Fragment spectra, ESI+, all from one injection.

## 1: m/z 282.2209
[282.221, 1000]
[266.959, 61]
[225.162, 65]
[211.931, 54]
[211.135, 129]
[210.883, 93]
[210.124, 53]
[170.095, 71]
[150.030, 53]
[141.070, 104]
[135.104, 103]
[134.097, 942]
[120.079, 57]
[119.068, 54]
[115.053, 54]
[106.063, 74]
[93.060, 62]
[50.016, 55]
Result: Tentatively DBDPA, CC(C)(C)c1ccc(Nc2ccc(C(C)(C)C)cc2)cc1 or a related isomer (C20H27N, [M+H]+). Class: Benzene and substituted derivatives. (p = 0.58). Elutes at 12.3 min.
Ranked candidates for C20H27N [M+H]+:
  DBDPA, CC(C)(C)c1ccc(Nc2ccc(C(C)(C)C)cc2)cc1, p=43%
  N-phenyl-4-(2,4,4-trimethylpentan-2-yl)aniline, CC(C)(C)CC(C)(C)c1ccc(Nc2ccccc2)cc1, p=16%
  not listed, p=41%
Fragment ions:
  106.063 = C7H8N+
  115.053 = C9H7+
  120.079 = C8H10N+
  134.097 = C9H12N+
  141.070 = C11H9+
  170.095 = C12H12N+
  225.162 = C17H21+ (loss of C3H7N)
  282.221 = C20H28N+ precursor

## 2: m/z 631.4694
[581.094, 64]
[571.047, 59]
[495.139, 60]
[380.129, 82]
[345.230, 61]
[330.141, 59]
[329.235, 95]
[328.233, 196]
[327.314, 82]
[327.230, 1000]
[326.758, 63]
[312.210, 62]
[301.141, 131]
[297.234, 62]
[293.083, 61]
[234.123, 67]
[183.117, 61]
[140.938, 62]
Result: Tentative formulas, best first: C35H68O7P+, score 0.27. Elutes at 10.6 min.

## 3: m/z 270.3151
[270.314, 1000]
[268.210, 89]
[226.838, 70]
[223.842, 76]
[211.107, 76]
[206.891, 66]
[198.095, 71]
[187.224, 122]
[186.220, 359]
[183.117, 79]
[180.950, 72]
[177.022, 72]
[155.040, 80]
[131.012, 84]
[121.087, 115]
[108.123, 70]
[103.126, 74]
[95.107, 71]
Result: Ion formula probably C18H40N+. Elutes at 8.3 min.

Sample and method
Organism: Homo sapiens
MS platform: maXis
Run details: blank or medium control
Study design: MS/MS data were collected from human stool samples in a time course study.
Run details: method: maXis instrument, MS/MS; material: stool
Title: Human Stool Study from Human Stool
Repository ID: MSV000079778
